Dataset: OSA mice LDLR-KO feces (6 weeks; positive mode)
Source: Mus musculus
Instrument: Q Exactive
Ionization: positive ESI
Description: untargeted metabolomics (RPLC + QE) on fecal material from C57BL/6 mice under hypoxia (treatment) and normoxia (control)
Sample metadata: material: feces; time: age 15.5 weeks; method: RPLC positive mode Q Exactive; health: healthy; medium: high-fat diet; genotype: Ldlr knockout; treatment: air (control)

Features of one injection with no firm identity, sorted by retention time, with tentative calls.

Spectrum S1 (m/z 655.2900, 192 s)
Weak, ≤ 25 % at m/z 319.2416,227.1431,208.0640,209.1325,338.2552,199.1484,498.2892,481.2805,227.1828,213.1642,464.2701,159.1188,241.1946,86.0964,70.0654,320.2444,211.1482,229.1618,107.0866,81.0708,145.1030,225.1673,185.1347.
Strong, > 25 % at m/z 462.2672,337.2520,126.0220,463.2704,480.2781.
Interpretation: C28H51N2O11S2+; most likely C28H47NO11S2 as [M+NH4]+. No structure assigned. Class: Steroids and steroid derivatives. Confidence 0.75.
Peak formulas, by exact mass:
70.0654: C4H8N+
86.0964: C5H12N+
126.0220: C2H8NO3S+
199.1484: C15H19+
208.0640: C7H14NO4S+
211.1482: C16H19+
213.1642: C16H21+
227.1431: C16H19O+
227.1828: C14H27S+
241.1946: C18H25+

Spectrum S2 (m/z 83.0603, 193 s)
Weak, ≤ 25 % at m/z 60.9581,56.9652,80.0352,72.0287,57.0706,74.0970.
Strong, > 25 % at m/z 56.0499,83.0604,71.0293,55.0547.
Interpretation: C4H7N2+; most likely C4H6N2 as [M+H]+. No structure assigned.

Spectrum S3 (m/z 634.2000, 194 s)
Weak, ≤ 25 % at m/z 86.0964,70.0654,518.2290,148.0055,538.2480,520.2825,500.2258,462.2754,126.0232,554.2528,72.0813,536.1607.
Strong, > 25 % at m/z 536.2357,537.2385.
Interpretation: Low-mass fragments fit 86.0964 C5H12N+, 70.0654 C4H8N+. Formula: undetermined. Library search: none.

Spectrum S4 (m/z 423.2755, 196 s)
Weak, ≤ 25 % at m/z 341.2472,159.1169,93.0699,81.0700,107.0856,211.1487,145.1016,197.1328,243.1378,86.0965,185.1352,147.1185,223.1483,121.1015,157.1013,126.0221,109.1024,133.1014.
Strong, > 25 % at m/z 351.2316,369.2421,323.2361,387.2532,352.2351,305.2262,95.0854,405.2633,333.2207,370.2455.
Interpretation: Neutral losses: H2O to 405.2633, 2 H2O to 387.2532, 3 H2O to 369.2421. Low-mass fragments fit 159.1169 C12H15+, 157.1013 C12H13+, 145.1016 C11H13+, 133.1014 C10H13+, 121.1015 C9H13+, 107.0856 C8H11+, 95.0854 C7H11+, 93.0699 C7H9+, 86.0965 C5H12N+, 81.0700 C6H9+. Candidate ion formulas, none certain: C25H35N4O2+, score 0.23. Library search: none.

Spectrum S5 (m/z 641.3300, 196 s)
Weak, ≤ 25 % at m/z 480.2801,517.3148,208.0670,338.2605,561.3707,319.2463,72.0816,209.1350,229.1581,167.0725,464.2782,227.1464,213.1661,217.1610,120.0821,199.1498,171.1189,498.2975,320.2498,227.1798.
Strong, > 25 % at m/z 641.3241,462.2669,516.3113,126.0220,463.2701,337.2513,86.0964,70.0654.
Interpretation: Neutral losses: SO3 to 561.3707. Low-mass fragments fit 86.0964 C5H12N+, 72.0816 C4H10N+, 70.0654 C4H8N+. Formula: undetermined. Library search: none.

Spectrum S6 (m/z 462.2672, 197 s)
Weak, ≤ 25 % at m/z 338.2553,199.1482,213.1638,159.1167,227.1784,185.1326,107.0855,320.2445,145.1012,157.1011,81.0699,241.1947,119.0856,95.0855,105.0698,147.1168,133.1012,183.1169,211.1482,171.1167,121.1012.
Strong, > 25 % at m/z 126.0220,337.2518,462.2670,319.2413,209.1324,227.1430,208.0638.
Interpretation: Ion formula probably C26H40NO4S+. Confidence 0.64.
Peak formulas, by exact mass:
81.0699: C6H9+
95.0855: C7H11+
105.0698: C8H9+
107.0855: C8H11+
119.0856: C9H11+
121.1012: C9H13+
126.0220: C2H8NO3S+
133.1012: C10H13+
145.1012: C11H13+
147.1168: C11H15+
157.1011: C12H13+
159.1167: C12H15+
171.1167: C13H15+
183.1169: C14H15+
185.1326: C14H17+
199.1482: C15H19+
208.0638: C7H14NO4S+
209.1324: C16H17+
211.1482: C16H19+
213.1638: C16H21+
227.1430: C16H19O+
227.1784: C17H23+
241.1947: C18H25+
319.2413: C24H31+
337.2518: C24H33O+
462.2670: C26H40NO4S+ precursor

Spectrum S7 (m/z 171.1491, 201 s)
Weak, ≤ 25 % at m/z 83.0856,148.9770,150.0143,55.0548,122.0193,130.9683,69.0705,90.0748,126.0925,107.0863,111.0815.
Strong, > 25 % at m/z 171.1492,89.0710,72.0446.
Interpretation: [M+H]+ of C9H18N2O; best candidate, uncertain: 3-Cyclohexyl-1,1-dimethylurea, CN(C)C(=O)NC1CCCCC1. Class: Organic carbonic acids and derivatives. Confidence 0.63.
Chance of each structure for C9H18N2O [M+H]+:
63% 3-Cyclohexyl-1,1-dimethylurea, CN(C)C(=O)NC1CCCCC1
37% other
Peak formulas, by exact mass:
55.0548: C4H7+
69.0705: C5H9+
72.0446: C3H6NO+ (loss of C6H13N)
83.0856: C6H11+ (loss of C3H8N2O)
89.0710: C3H9N2O+ (loss of C6H10)
171.1492: C9H19N2O+ precursor

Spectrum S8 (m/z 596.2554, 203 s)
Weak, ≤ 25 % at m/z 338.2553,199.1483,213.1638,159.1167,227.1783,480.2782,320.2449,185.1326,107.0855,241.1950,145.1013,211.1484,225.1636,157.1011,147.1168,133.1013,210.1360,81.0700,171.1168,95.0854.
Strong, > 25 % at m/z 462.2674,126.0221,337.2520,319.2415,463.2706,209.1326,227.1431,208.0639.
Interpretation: [M+H]+ of C26H45NO10S2; a weak lead is 3-Sulfocholyltaurine, CC(CCC(=O)NCCS(=O)(=O)O)C1CCC2C3C(O)CC4CC(OS(=O)(=O)O)CCC4(C)C3CC(O)C12C or something close to it. Class: Steroids and steroid derivatives. Confidence 0.52.
Chance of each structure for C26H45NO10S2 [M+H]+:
40% 3-Sulfocholyltaurine, CC(CCC(=O)NCCS(=O)(=O)O)C1CCC2C3C(O)CC4CC(OS(=O)(=O)O)CCC4(C)C3CC(O)C12C
13% CC(CCC(=O)NCCS(=O)(=O)O)C1CCC2C3C(OS(=O)(=O)O)CC4CC(O)CCC4(C)C3CC(O)C12C
6% CC(CCC(=O)NCCS(=O)(=O)O)C1CCC2C3C(OS(=O)(=O)O)C(O)C4CC(O)CCC4(C)C3CCC12C
41% other
Peak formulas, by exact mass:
81.0700: C6H9+
95.0854: C7H11+
107.0855: C8H11+
126.0221: C2H8NO3S+
133.1013: C10H13+
145.1013: C11H13+
147.1168: C11H15+
157.1011: C12H13+
159.1167: C12H15+
171.1168: C13H15+
185.1326: C14H17+
199.1483: C15H19+
208.0639: C7H14NO4S+
209.1326: C16H17+
211.1484: C16H19+
213.1638: C16H21+
225.1636: C17H21+
227.1431: C16H19O+
227.1783: C17H23+
241.1950: C18H25+
319.2415: C24H31+
337.2520: C24H33O+

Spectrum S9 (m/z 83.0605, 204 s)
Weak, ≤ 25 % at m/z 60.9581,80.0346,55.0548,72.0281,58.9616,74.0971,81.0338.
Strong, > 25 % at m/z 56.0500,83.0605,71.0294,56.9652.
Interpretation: Composition C4H7N2+; not identified further. A better scan would help confirm this.

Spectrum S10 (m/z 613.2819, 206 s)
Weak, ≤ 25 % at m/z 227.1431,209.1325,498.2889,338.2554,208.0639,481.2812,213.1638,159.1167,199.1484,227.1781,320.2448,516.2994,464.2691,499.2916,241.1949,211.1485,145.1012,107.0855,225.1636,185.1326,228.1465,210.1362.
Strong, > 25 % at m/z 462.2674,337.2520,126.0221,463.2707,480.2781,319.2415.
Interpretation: [M+NH4]+ of C26H45NO10S2; a weak lead is 3-Sulfocholyltaurine, CC(CCC(=O)NCCS(=O)(=O)O)C1CCC2C3C(O)CC4CC(OS(=O)(=O)O)CCC4(C)C3CC(O)C12C or something close to it. Class: Steroids and steroid derivatives. Confidence 0.52.
Chance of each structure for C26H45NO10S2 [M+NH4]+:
28% 3-Sulfocholyltaurine, CC(CCC(=O)NCCS(=O)(=O)O)C1CCC2C3C(O)CC4CC(OS(=O)(=O)O)CCC4(C)C3CC(O)C12C
14% CC(CCC(=O)NCCS(=O)(=O)O)C1CCC2C3C(OS(=O)(=O)O)CC4CC(O)CCC4(C)C3CC(O)C12C
3% CC(CCC(=O)NCCS(=O)(=O)O)C1CCC2C3C(O)CC4CC(O)CCC4(C)C3CC(OS(=O)(=O)O)C12C (in silico)
55% other
Peak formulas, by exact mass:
107.0855: C8H11+
126.0221: C2H8NO3S+
145.1012: C11H13+
159.1167: C12H15+
199.1484: C15H19+
208.0639: C7H14NO4S+
211.1485: C16H19+
213.1638: C16H21+
227.1431: C16H19O+
227.1781: C17H23+
241.1949: C18H25+
498.2889: C23H48NO6S2+
516.2994: C26H46NO7S+ (loss of H3NO3S)

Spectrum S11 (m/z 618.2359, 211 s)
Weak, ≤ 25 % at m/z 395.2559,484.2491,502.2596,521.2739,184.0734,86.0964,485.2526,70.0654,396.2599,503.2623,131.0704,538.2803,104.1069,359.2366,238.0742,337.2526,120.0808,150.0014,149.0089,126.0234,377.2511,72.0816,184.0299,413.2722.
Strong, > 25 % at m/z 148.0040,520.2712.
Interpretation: [M+Na]+ of C26H45NO10S2; a weak lead is 3-Sulfocholyltaurine, CC(CCC(=O)NCCS(=O)(=O)O)C1CCC2C3C(O)CC4CC(OS(=O)(=O)O)CCC4(C)C3CC(O)C12C or something close to it. Class: Steroids and steroid derivatives. Confidence 0.52.
Chance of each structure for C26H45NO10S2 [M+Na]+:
14% 3-Sulfocholyltaurine, CC(CCC(=O)NCCS(=O)(=O)O)C1CCC2C3C(O)CC4CC(OS(=O)(=O)O)CCC4(C)C3CC(O)C12C
9% CC(CCC(=O)NCCS(=O)(=O)O)C1CCC2C3C(OS(=O)(=O)O)CC4CC(O)CCC4(C)C3CC(O)C12C
7% CC(CCC(=O)NCCS(=O)(=O)O)C1CCC2C3C(OS(=O)(=O)O)C(O)C4CC(O)CCC4(C)C3CCC12C
70% other
Peak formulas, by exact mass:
70.0654: C4H8N+
86.0964: C5H12N+
131.0704: C6H11O3+
184.0734: C10H11NNaO+
520.2712: C26H43NNaO6S+ (loss of H2O4S)

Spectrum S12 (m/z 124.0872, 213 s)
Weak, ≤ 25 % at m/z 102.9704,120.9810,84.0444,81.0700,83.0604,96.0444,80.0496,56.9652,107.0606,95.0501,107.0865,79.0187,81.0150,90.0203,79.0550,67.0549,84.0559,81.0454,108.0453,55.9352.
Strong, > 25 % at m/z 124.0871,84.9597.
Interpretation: Ion formula probably C6H10N3+.

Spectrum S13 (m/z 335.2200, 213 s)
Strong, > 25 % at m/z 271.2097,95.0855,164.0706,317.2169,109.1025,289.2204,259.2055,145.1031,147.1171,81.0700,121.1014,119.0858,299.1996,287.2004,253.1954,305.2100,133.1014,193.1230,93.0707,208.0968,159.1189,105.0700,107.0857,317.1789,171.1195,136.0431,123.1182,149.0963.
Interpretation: C20H31O4+; most likely C20H30O4 as [M+H]+. No structure assigned. Confidence 0.73.
Peak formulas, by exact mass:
81.0700: C6H9+
93.0707: C7H9+
95.0855: C7H11+
105.0700: C8H9+
107.0857: C8H11+
119.0858: C9H11+
121.1014: C9H13+
133.1014: C10H13+
147.1171: C11H15+
149.0963: C10H13O+
193.1230: C12H17O2+
253.1954: C19H25+ (loss of CH6O4)
259.2055: C18H27O+ (loss of C2H4O3)
287.2004: C19H27O2+ (loss of CH4O2)
299.1996: C20H27O2+ (loss of 2 H2O)
305.2100: C19H29O3+ (loss of CH2O)

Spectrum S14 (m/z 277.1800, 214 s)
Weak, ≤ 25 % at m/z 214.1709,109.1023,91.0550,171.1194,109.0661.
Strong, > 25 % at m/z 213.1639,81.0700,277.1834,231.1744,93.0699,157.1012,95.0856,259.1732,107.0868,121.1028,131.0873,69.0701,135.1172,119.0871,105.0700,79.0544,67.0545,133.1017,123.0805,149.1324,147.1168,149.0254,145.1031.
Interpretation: Neutral losses: CH2O2 to 231.1744, CH2O2 + H2O to 213.1639. Low-mass fragments fit 157.1012 C12H13+, 149.1324 C11H17+, 147.1168 C11H15+, 135.1172 C10H15+, 133.1017 C10H13+, 105.0700 C8H9+, 95.0856 C7H11+, 93.0699 C7H9+, 91.0550 C7H7+, 81.0700 C6H9+, 79.0544 C6H7+, 69.0701 C5H9+, 67.0545 C5H7+. Formula: undetermined. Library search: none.

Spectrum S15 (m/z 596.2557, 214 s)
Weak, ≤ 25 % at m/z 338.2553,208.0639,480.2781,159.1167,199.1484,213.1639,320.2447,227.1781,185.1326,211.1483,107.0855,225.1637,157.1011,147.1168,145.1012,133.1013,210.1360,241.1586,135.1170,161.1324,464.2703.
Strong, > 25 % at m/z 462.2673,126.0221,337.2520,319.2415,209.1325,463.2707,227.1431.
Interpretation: [M+H]+ of C26H45NO10S2; a weak lead is 3-Sulfocholyltaurine, CC(CCC(=O)NCCS(=O)(=O)O)C1CCC2C3C(O)CC4CC(OS(=O)(=O)O)CCC4(C)C3CC(O)C12C or something close to it. Class: Steroids and steroid derivatives. Confidence 0.52.
Chance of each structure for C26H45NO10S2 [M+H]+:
40% 3-Sulfocholyltaurine, CC(CCC(=O)NCCS(=O)(=O)O)C1CCC2C3C(O)CC4CC(OS(=O)(=O)O)CCC4(C)C3CC(O)C12C
13% CC(CCC(=O)NCCS(=O)(=O)O)C1CCC2C3C(OS(=O)(=O)O)CC4CC(O)CCC4(C)C3CC(O)C12C
6% CC(CCC(=O)NCCS(=O)(=O)O)C1CCC2C3C(OS(=O)(=O)O)C(O)C4CC(O)CCC4(C)C3CCC12C
41% other
Peak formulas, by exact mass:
107.0855: C8H11+
126.0221: C2H8NO3S+
133.1013: C10H13+
135.1170: C10H15+
145.1012: C11H13+
147.1168: C11H15+
157.1011: C12H13+
159.1167: C12H15+
161.1324: C12H17+
185.1326: C14H17+
199.1484: C15H19+
208.0639: C7H14NO4S+
209.1325: C16H17+
211.1483: C16H19+
213.1639: C16H21+
225.1637: C17H21+
227.1431: C16H19O+
227.1781: C17H23+
241.1586: C17H21O+
319.2415: C24H31+
337.2520: C24H33O+
462.2673: C22H40NO9+

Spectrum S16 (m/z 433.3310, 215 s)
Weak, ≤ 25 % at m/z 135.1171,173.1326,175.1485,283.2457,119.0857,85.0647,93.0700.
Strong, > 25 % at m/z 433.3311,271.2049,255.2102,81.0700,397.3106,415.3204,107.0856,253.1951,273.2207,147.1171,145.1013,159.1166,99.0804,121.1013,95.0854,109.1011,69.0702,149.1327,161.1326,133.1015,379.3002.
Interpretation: Neutral losses: H2O to 415.3204, 2 H2O to 397.3106, 3 H2O to 379.3002. Low-mass fragments fit 173.1326 C13H17+, 161.1326 C12H17+, 159.1166 C12H15+, 149.1327 C11H17+, 147.1171 C11H15+, 145.1013 C11H13+, 135.1171 C10H15+, 133.1015 C10H13+, 121.1013 C9H13+, 119.0857 C9H11+, 109.1011 C8H13+, 107.0856 C8H11+, 95.0854 C7H11+, 93.0700 C7H9+, 81.0700 C6H9+, 69.0702 C5H9+. Formula: undetermined. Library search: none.

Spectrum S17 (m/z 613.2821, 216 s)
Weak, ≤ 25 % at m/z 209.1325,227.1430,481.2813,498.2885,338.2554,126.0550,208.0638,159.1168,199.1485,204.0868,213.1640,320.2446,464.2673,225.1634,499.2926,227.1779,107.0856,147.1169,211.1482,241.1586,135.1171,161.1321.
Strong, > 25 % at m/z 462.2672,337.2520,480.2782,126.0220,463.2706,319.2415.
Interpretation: [M+NH4]+ of C26H45NO10S2; a weak lead is 3-Sulfocholyltaurine, CC(CCC(=O)NCCS(=O)(=O)O)C1CCC2C3C(O)CC4CC(OS(=O)(=O)O)CCC4(C)C3CC(O)C12C or something close to it. Class: Steroids and steroid derivatives. Confidence 0.52.
Chance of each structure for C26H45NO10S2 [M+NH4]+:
28% 3-Sulfocholyltaurine, CC(CCC(=O)NCCS(=O)(=O)O)C1CCC2C3C(O)CC4CC(OS(=O)(=O)O)CCC4(C)C3CC(O)C12C
14% CC(CCC(=O)NCCS(=O)(=O)O)C1CCC2C3C(OS(=O)(=O)O)CC4CC(O)CCC4(C)C3CC(O)C12C
3% CC(CCC(=O)NCCS(=O)(=O)O)C1CCC2C3C(O)CC4CC(O)CCC4(C)C3CC(OS(=O)(=O)O)C12C (in silico)
55% other
Peak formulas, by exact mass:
107.0856: C8H11+
126.0220: C2H8NO3S+
126.0550: C6H8NO2+
135.1171: C10H15+
147.1169: C11H15+
159.1168: C12H15+
161.1321: C12H17+
199.1485: C15H19+
208.0638: C7H14NO4S+
211.1482: C16H19+
213.1640: C16H21+
225.1634: C17H21+
227.1430: C16H19O+
227.1779: C17H23+
241.1586: C17H21O+
462.2672: C22H40NO9+
498.2885: C23H48NO6S2+

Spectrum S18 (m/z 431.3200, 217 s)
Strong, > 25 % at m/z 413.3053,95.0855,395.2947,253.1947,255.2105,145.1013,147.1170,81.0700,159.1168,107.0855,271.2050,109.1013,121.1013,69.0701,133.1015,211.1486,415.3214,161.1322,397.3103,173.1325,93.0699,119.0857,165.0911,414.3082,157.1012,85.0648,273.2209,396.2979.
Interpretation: Low-mass fragments fit 173.1325 C13H17+, 161.1322 C12H17+, 159.1168 C12H15+, 157.1012 C12H13+, 147.1170 C11H15+, 145.1013 C11H13+, 133.1015 C10H13+, 121.1013 C9H13+, 119.0857 C9H11+, 109.1013 C8H13+, 107.0855 C8H11+, 95.0855 C7H11+, 93.0699 C7H9+, 81.0700 C6H9+, 69.0701 C5H9+. Formula: undetermined. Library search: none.

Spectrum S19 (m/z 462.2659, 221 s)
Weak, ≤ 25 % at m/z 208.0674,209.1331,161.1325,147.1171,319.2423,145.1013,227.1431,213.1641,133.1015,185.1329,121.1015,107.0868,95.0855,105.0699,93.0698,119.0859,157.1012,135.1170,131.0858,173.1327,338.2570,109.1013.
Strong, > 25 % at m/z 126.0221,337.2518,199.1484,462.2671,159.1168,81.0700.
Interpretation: Ion formula probably C26H40NO4S+. Confidence 0.64.
Peak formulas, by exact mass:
81.0700: C6H9+
93.0698: C7H9+
95.0855: C7H11+
105.0699: C8H9+
109.1013: C8H13+
119.0859: C9H11+
121.1015: C9H13+
126.0221: C2H8NO3S+
131.0858: C10H11+
133.1015: C10H13+
135.1170: C10H15+
145.1013: C11H13+
147.1171: C11H15+
157.1012: C12H13+
159.1168: C12H15+
161.1325: C12H17+
173.1327: C13H17+
185.1329: C14H17+
199.1484: C15H19+
209.1331: C16H17+
213.1641: C16H21+
227.1431: C16H19O+
319.2423: C24H31+
337.2518: C24H33O+
462.2671: C26H40NO4S+ precursor
